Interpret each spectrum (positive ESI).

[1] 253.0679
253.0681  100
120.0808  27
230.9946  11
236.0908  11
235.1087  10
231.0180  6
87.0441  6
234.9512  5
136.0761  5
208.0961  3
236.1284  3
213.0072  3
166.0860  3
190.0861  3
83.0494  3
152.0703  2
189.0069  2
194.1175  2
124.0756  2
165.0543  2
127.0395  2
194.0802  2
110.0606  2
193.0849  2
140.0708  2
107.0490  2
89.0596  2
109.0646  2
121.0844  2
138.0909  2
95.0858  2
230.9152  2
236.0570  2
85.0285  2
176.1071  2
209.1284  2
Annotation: By mass alone: 127.0395 C6H7O3+, 95.0858 C7H11+, 89.0596 C4H9O2+, 87.0441 C4H7O2+, 85.0285 C4H5O2+, 83.0494 C5H7O+. Elutes at 1.3 min.

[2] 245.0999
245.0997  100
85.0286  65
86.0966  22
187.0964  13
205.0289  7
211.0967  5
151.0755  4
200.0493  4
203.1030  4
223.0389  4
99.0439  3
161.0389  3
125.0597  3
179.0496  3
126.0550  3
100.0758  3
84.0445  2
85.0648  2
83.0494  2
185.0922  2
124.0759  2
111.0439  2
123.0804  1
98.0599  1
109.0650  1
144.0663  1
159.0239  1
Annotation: By mass alone: 86.0966 C5H12N+. Elutes at 1.3 min.

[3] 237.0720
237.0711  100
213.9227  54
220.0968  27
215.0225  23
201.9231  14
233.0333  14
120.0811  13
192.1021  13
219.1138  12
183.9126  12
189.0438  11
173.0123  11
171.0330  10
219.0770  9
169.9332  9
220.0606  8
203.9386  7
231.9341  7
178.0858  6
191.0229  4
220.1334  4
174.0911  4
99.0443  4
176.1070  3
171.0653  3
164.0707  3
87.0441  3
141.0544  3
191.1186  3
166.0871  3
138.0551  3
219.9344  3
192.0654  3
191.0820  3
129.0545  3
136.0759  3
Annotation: By mass alone: 99.0443 C5H7O2+, 87.0441 C4H7O2+. Elutes at 1.3 min.

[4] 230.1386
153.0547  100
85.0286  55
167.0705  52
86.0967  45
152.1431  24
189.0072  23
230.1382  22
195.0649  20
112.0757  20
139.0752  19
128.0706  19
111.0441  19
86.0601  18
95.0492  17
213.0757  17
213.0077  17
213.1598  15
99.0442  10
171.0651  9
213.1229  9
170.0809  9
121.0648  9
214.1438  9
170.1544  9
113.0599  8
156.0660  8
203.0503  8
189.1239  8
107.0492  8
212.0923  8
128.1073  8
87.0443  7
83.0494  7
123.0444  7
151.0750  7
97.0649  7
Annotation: Tentative composition C11H20NO4+. The call may need more than this one scan. (p = 0.67). Elutes at 1.2 min.
Fragment ions: 83.0494 C5H7O+; 85.0286 C4H5O2+; 87.0443 C4H7O2+; 95.0492 C6H7O+; 97.0649 C6H9O+; 99.0442 C5H7O2+; 107.0492 C7H7O+; 111.0441 C6H7O2+; 113.0599 C6H9O2+; 121.0648 C8H9O+; 123.0444 C7H7O2+; 139.0752 C8H11O2+ loss of C3H9NO2; 151.0750 C9H11O2+ loss of C2H9NO2; 152.1431 C10H18N+ loss of CH2O4; 153.0547 C8H9O3+ loss of C3H11NO; 156.0660 C7H10NO3+ loss of C4H10O; 167.0705 C9H11O3+ loss of C2H9NO; 170.0809 C8H12NO3+ loss of C3H8O; 171.0651 C8H11O4+ loss of C3H9N; 230.1382 C11H20NO4+ (precursor)

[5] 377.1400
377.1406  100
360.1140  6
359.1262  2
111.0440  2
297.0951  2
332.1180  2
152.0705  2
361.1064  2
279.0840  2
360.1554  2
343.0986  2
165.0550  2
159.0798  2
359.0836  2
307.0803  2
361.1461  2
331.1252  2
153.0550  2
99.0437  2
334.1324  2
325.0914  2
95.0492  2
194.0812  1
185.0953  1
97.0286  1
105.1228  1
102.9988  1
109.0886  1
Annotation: Precursor loses NH3 to 360.1140, CH3NO to 332.1180. By mass alone: 153.0550 C8H9O3+, 97.0286 C5H5O2+. Elutes at 1.3 min.

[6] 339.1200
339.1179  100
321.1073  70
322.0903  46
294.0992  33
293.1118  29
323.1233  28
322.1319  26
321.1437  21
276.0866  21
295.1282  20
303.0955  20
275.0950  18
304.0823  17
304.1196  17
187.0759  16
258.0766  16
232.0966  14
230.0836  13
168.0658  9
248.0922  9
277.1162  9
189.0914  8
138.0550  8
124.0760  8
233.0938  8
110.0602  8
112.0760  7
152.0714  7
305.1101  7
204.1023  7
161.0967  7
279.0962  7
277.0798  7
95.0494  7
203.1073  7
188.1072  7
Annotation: Tentative composition C15H19N2O7+. A better scan would help confirm this. (p = 0.61). Elutes at 1.2 min.
Fragment ions: 95.0494 C6H7O+; 110.0602 C6H8NO+; 112.0760 C6H10NO+; 124.0760 C7H10NO+; 138.0550 C7H8NO2+; 152.0714 C8H10NO2+; 161.0967 C11H13O+; 168.0658 C8H10NO3+; 187.0759 C12H11O2+; 188.1072 C12H14NO+; 189.0914 C12H13O2+; 203.1073 C13H15O2+; 204.1023 C12H14NO2+; 232.0966 C13H14NO3+; 248.0922 C13H14NO4+ loss of C2H5NO3; 258.0766 C14H12NO4+ loss of CH7NO3; 276.0866 C14H14NO5+ loss of CH5NO2; 279.0962 C13H15N2O5+ loss of C2H4O2; 293.1118 C14H17N2O5+ loss of CH2O2; 294.0992 C14H16NO6+ loss of CH3NO; 295.1282 C14H19N2O5+ loss of CO2; 304.0823 C15H14NO6+ loss of H2O + NH3; 321.1073 C15H17N2O6+ loss of H2O; 339.1179 C15H19N2O7+ (precursor)

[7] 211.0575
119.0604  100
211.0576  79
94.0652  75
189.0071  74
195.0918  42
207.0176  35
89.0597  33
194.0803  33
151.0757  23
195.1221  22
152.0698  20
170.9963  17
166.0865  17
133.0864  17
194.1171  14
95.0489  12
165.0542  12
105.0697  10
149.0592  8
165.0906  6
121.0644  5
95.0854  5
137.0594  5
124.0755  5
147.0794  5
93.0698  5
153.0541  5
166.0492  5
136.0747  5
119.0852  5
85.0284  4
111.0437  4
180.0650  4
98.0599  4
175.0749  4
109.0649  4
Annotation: By mass alone: 119.0604 C7H7N2+, 89.0597 C4H9O2+. Elutes at 1.3 min.

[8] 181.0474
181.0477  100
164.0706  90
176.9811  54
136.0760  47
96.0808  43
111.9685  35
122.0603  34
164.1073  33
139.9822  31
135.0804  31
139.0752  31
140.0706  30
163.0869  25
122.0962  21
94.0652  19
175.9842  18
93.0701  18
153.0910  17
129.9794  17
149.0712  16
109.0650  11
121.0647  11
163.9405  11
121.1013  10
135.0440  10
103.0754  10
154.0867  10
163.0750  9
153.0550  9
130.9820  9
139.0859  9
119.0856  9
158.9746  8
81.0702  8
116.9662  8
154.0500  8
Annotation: By mass alone: 109.0650 C7H9O+, 81.0702 C6H9+. Elutes at 1.2 min.

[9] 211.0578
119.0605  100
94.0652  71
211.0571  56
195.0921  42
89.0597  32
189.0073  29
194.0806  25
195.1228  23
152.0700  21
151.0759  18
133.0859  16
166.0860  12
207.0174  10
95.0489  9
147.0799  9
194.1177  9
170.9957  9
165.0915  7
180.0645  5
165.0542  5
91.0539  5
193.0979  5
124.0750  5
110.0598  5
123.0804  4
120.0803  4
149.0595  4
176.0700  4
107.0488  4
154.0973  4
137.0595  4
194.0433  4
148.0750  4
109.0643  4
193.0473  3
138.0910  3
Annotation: By mass alone: 119.0605 C7H7N2+, 89.0597 C4H9O2+. Elutes at 1.2 min.

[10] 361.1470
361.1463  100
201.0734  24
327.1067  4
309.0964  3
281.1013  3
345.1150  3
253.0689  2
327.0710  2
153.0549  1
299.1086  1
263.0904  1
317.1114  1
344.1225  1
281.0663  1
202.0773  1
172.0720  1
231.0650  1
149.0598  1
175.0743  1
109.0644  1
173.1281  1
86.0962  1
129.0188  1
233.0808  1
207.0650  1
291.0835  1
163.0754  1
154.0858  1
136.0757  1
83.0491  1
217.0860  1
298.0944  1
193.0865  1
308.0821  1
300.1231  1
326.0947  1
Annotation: Tentative composition C14H26NaO9+. (p = 0.59). Elutes at 1.2 min.
Fragment ions: 109.0644 C7H9O+; 149.0598 C9H9O2+; 153.0549 C8H9O3+; 201.0734 C7H14NaO5+; 345.1150 C13H22NaO9+ loss of CH4; 361.1463 C14H26NaO9+ (precursor)

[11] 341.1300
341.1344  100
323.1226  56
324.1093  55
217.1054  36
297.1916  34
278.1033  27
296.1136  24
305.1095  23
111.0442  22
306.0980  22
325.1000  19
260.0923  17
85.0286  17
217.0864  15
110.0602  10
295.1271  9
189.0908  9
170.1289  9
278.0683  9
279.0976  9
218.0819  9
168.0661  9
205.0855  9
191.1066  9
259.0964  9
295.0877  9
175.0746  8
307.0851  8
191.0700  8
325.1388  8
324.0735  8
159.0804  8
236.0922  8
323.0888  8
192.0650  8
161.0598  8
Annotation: Precursor loses 2 H2O to 305.1095, C2H6O to 295.0877. By mass alone: 168.0661 C8H10NO3+, 85.0286 C4H5O2+. Elutes at 1.2 min.

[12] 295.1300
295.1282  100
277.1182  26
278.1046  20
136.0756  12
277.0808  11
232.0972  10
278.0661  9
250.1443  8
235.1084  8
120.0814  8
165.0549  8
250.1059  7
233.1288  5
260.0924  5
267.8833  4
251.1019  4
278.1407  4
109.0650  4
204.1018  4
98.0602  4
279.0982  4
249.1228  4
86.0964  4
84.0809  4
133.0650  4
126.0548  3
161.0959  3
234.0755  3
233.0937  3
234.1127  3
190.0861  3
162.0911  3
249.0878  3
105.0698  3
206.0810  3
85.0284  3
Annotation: Tentative composition C14H19N2O5+. (p = 0.57). Elutes at 1.2 min.
Fragment ions: 84.0809 C5H10N+; 85.0284 C4H5O2+; 86.0964 C5H12N+; 98.0602 C5H8NO+; 105.0698 C8H9+; 109.0650 C7H9O+; 120.0814 C8H10N+; 126.0548 C6H8NO2+; 133.0650 C9H9O+; 136.0756 C8H10NO+; 161.0959 C11H13O+; 162.0911 C10H12NO+; 165.0549 C9H9O3+; 190.0861 C11H12NO2+; 204.1018 C12H14NO2+ loss of C2H5NO3; 206.0810 C11H12NO3+ loss of C3H7NO2; 232.0972 C13H14NO3+ loss of CH5NO2; 233.1288 C13H17N2O2+ loss of CH2O3; 234.0755 C12H12NO4+ loss of C2H7NO; 234.1127 C13H16NO3+ loss of CH3NO2; 235.1084 C12H15N2O3+ loss of C2H4O2; 249.0878 C12H13N2O4+ loss of C2H6O; 249.1228 C13H17N2O3+ loss of CH2O2; 251.1019 C12H15N2O4+ loss of C2H4O; 260.0924 C14H14NO4+ loss of H2O + NH3; 277.1182 C14H17N2O4+ loss of H2O; 279.0982 C13H15N2O5+ loss of CH4; 295.1282 C14H19N2O5+ (precursor)

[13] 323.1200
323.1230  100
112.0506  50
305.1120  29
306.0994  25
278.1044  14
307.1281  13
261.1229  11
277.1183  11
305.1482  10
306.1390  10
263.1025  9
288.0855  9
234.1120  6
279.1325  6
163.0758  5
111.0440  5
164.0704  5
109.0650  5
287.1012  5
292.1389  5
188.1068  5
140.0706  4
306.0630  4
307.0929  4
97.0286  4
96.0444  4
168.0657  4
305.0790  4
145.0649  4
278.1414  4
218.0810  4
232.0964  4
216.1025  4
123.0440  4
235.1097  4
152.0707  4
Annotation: By mass alone: 109.0650 C7H9O+, 97.0286 C5H5O2+. Elutes at 1.2 min.

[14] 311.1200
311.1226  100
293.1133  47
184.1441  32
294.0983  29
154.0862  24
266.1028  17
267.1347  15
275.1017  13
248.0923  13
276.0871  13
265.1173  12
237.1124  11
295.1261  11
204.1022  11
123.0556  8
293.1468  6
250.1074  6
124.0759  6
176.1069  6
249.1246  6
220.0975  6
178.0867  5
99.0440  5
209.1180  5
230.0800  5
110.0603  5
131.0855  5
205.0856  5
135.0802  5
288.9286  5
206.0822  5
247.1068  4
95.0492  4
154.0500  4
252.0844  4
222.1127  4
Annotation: By mass alone: 131.0855 C10H11+, 123.0556 C6H7N2O+, 110.0603 C6H8NO+. Elutes at 1.3 min.

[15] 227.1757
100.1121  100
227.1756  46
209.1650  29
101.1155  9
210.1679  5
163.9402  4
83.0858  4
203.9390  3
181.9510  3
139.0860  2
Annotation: C12H23N2O2+; most likely C12H22N2O2 as [M+H]+. No structure assigned. A better scan would help confirm this. (p = 0.81). Elutes at 1.2 min.
Structure candidates for C12H22N2O2 [M+H]+, most likely first: 39% 1,8-diazacyclotetradecane-2,7-dione, O=C1CCCCC(=O)NCCCCCCN1; 61% something else
Fragment ions: 100.1121 C6H14N+; 209.1650 C12H21N2O+ loss of H2O; 227.1756 C12H23N2O2+ (precursor)

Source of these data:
Source given for the study: environmental samples
MS platform: Q Exactive
Preparation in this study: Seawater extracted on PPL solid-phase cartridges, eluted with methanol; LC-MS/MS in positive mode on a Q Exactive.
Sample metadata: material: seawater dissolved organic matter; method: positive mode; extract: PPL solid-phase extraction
Dataset: Marine DOM Hawaii K-Bay Survey
